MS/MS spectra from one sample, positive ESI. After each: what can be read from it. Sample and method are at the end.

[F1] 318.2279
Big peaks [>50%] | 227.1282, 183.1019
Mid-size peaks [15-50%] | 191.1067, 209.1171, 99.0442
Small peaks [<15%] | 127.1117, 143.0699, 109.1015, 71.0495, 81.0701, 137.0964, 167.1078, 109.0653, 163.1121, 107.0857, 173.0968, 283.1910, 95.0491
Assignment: C16H32NO5+; most likely C16H28O5 as [M+NH4]+. No structure assigned. Much of the strong signal is not assigned to this ion. Observed at 3.4 min.

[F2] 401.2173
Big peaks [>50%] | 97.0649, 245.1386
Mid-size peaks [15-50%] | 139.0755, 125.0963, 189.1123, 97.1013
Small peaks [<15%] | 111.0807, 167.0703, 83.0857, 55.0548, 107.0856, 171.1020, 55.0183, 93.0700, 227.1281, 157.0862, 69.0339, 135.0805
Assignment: Best ion formula, uncertain: C20H33O8+. The call may need more than this one scan. Observed at 3.4 min.
Assigned peaks: 55.0183: C3H3O+; 55.0548: C4H7+; 69.0339: C4H5O+; 83.0857: C6H11+; 93.0700: C7H9+; 97.0649: C6H9O+; 97.1013: C7H13+; 107.0856: C8H11+; 111.0807: C7H11O+; 125.0963: C8H13O+; 135.0805: C9H11O+; 139.0755: C8H11O2+; 157.0862: C8H13O3+; 167.0703: C9H11O3+; 171.1020: C9H15O3+; 189.1123: C9H17O4+; 227.1281: C12H19O4+; 245.1386: C12H21O5+

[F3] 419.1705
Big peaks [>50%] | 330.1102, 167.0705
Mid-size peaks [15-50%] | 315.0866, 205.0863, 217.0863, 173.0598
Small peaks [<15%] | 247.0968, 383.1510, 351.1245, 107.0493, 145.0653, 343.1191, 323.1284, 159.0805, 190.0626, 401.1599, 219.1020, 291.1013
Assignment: Tentatively syringaresinol, COc1cc(C2OCC3C(c4cc(OC)c(O)c(OC)c4)OCC23)cc(OC)c1O (C22H26O8, [M+H]+). Observed at 3.4 min.
Chance of each structure for C22H26O8 [M+H]+: 0.56 syringaresinol, COc1cc(C2OCC3C(c4cc(OC)c(O)c(OC)c4)OCC23)cc(OC)c1O; 0.44 something else
Assigned peaks: 107.0493: C7H7O+; 145.0653: C10H9O+; 159.0805: C11H11O+; 167.0705: C9H11O3+; 173.0598: C11H9O2+; 205.0863: C12H13O3+; 217.0863: C13H13O3+; 219.1020: C13H15O3+; 247.0968: C14H15O4+; 291.1013: C19H15O3+; 315.0866: C17H15O6+; 323.1284: C20H19O4+; 330.1102: C18H18O6+•; 401.1599: C22H25O7+

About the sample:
Sample origin: Homo sapiens
MS platform: Q Exactive
Material: skin swab
Dataset: Pharm vs Control Skin study
